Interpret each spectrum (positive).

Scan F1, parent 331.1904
major [> 30 %]: 98.985
moderate [10–30 %]: 203.107 [C13H15O2+]	331.191 [C20H27O4+ precursor]	271.134 [C17H19O3+ (loss of C3H8O)]	211.112 [C15H15O+]	253.123 [C17H17O2+ (loss of C3H10O2)]	183.116 [C14H15+]	271.170 [C18H23O2+ (loss of C2H4O2)]	225.128 [C16H17O+]	285.186 [C19H25O2+ (loss of CH2O2)]	257.150	257.122	157.101 [C12H13+]	197.132
Composition C20H27O4+; not identified further. Confidence 1.00. Eluted at 8.7 min.

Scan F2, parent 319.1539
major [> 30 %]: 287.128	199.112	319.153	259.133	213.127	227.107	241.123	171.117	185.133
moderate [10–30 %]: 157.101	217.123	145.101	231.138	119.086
Losses from the precursor: CH4O to 287.128, C2H4O2 to 259.133, C6H10O5 to 157.101. Low-mass fragments fit 119.086 C9H11+. Eluted at 8.8 min.

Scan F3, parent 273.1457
major [> 30 %]: 273.146 [C15H22NaO3+ precursor]
moderate [10–30 %]: 213.127 [C15H17O+ (loss of H5NaO2)]	213.092	171.117 [C13H15+]	199.111	157.101 [C12H13+]	185.133 [C14H17+ (loss of CH5NaO3)]	185.096 [C13H13O+ (loss of C2H9NaO2)]
minor [≤ 10 %]: 209.116 [C10H18NaO3+ (loss of C5H4)]	171.081 [C12H11O+]	143.085 [C11H11+]	245.155	241.123	199.077
Best ion formula, uncertain: C15H22NaO3+. Confidence 0.52. Eluted at 9.0 min.

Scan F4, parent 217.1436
major [> 30 %]: 125.096 [C8H13O+ (loss of C3H8O3)]	97.102 [C7H13+]	157.101	171.117	107.086 [C8H11+]	203.128 [C10H19O4+ (loss of CH2)]
moderate [10–30 %]: 83.086 [C6H11+]	189.128	143.086	161.096	189.091	55.055 [C4H7+]	129.070 [C10H9+ (loss of CH12O4)]	135.081 [C9H11O+ (loss of C2H10O3)]
C11H21O4+; most likely C11H20O4 as [M+H]+. No structure assigned. Confidence 0.75. Eluted at 8.6 min.
Chance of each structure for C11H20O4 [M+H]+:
  Dimethyl azelate, COC(=O)CCCCCCCC(=O)OC (0.17)
  10-Methoxy-10-oxodecanoic acid, COC(=O)CCCCCCCCC(=O)O (0.05)
  Undecanedioic acid, O=C(O)CCCCCCCCCC(=O)O (0.05)
  other (0.73)

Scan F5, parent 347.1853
major [> 30 %]: 315.195	251.179	287.164	269.189	213.127
moderate [10–30 %]: 347.189 [C20H27O5+ precursor]	195.117 [C15H15+]	199.112 [C14H15O+]	93.070 [C7H9+]	255.138	227.143 [C16H19O+]	315.158	107.086 [C8H11+]	185.132 [C14H17+]
Composition C20H27O5+; not identified further. A better scan would help confirm this. Confidence 0.98. Eluted at 9.1 min.

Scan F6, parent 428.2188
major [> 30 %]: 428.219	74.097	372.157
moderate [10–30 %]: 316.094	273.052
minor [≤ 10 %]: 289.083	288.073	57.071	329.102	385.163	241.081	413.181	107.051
Candidate ion formulas, none certain: C23H30N3O5+, score 0.15. Losses from the precursor: C4H8 to 372.157. Low-mass fragments fit 74.097 C4H12N+. Eluted at 8.6 min.

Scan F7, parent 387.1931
major [> 30 %]: 175.015	331.131 [C17H19N2O5+ (loss of C4H8)]	83.050 [C5H7O+]
moderate [10–30 %]: 119.086 [C9H11+]	327.159 [C20H23O4+ (loss of CH4N2O)]	217.813	267.137	281.153	107.086 [C8H11+]	253.122	95.086 [C7H11+]	295.134 [C19H19O3+ (loss of C2H8N2O2)]	173.097 [C12H13O+]	101.060 [C5H9O2+]
Best ion formula, uncertain: C21H27N2O5+. A better scan would help confirm this. Confidence 0.66. Eluted at 9.1 min.

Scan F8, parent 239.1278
major [> 30 %]: 151.039 [C8H7O3+ (loss of C5H12O)]	179.107 [C11H15O2+ (loss of C2H4O2)]	207.102 [C12H15O3+ (loss of CH4O)]	57.071 [C4H9+]
moderate [10–30 %]: 119.086 [C9H11+]	183.065 [C9H11O4+ (loss of C4H8)]	123.044 [C7H7O2+]	137.096 [C9H13O+]	133.101 [C10H13+]	151.112 [C10H15O+ (loss of C3H4O3)]	95.050 [C6H7O+]	183.117	161.096 [C11H13O+ (loss of C2H6O3)]	179.070 [C10H11O3+ (loss of C3H8O)]
C13H19O4+; most likely C13H18O4 as [M+H]+. No structure assigned. Confidence 0.86. Eluted at 8.9 min.

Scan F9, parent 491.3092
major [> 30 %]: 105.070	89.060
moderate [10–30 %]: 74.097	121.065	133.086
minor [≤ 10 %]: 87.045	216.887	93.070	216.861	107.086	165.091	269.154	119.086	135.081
Candidate ion formulas, none certain: C25H44N2NaO6+, score 0.13. Low-mass fragments fit 165.091 C10H13O2+, 135.081 C9H11O+, 133.086 C6H13O3+, 121.065 C8H9O+, 119.086 C9H11+, 107.086 C8H11+, 105.070 C8H9+, 93.070 C7H9+, 89.060 C4H9O2+, 87.045 C4H7O2+, 74.097 C4H12N+. Possible markers: 133.086 (polyethylene glycol unit), 89.060 (polyethylene glycol unit). Eluted at 9.2 min.

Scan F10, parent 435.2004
major [> 30 %]: 435.203 [C23H31O8+ precursor]	74.097
moderate [10–30 %]: 107.086 [C8H11+]	283.134 [C18H19O3+]	151.075 [C9H11O2+]	91.055 [C7H7+]	325.142	145.102 [C11H13+]	237.128 [C17H17O+]	211.111	163.075 [C10H11O2+]	119.085 [C9H11+]	245.116	95.086 [C7H11+]
C23H31O8+; most likely C23H30O8 as [M+H]+. No structure assigned. A better scan would help confirm this. Confidence 0.71. Eluted at 8.9 min.

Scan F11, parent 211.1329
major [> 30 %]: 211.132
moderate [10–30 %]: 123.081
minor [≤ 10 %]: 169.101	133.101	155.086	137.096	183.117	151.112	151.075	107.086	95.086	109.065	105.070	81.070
Losses from the precursor: C2H4O2 to 151.112. Low-mass fragments fit 151.112 C10H15O+, 137.096 C9H13O+, 133.101 C10H13+, 123.081 C8H11O+, 109.065 C7H9O+, 107.086 C8H11+, 105.070 C8H9+, 95.086 C7H11+, 81.070 C6H9+. Eluted at 8.5 min.

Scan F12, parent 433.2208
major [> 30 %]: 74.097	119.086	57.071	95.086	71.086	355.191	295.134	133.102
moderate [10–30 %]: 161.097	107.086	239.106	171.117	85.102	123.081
Low-mass fragments fit 171.117 C13H15+, 133.102 C10H13+, 123.081 C8H11O+, 119.086 C9H11+, 107.086 C8H11+, 95.086 C7H11+, 85.102 C6H13+, 74.097 C4H12N+, 71.086 C5H11+, 57.071 C4H9+. Eluted at 8.6 min.

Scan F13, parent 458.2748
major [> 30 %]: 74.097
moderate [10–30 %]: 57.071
Candidate ion formulas, none certain: C23H40NO8+, score 0.85. Low-mass fragments fit 74.097 C4H12N+, 57.071 C4H9+. Eluted at 8.6 min.

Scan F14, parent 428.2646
major [> 30 %]: 74.097	181.122 [C11H17O2+]
moderate [10–30 %]: 163.112 [C11H15O+]	125.060 [C7H9O2+]	57.070 [C4H9+]
minor [≤ 10 %]: 372.154	121.101 [C9H13+]	143.070 [C7H11O3+]	119.086 [C9H11+]	316.094	185.097	95.086	149.059	107.086
Best ion formula, uncertain: C22H38NO7+. Another ion of the same compound would help confirm this. Confidence 0.68. Eluted at 8.6 min.

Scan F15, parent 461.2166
major [> 30 %]: 105.070 [C8H9+]	89.060 [C4H9O2+]
moderate [10–30 %]: 461.221 [C25H33O8+ precursor]	74.097	121.065 [C8H9O+]	133.086 [C6H13O3+]
minor [≤ 10 %]: 87.045 [C4H7O2+]	93.071 [C7H9+]	220.196	106.074	131.086 [C10H11+]	121.101 [C9H13+]	135.081 [C9H11O+]	107.086 [C8H11+]
Best ion formula, uncertain: C25H33O8+. Confidence 0.72. Eluted at 9.1 min.

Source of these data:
Source given for the study: environmental samples
MS platform: Q Exactive HF
Study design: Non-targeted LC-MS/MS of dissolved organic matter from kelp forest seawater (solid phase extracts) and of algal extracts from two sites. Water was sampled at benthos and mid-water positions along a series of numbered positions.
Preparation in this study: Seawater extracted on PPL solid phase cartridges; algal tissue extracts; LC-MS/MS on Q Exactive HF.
Water position: Mid_water
Setting: kelp forest site 1
Material: seawater dissolved organic matter
Extract: PPL solid phase extraction
Study: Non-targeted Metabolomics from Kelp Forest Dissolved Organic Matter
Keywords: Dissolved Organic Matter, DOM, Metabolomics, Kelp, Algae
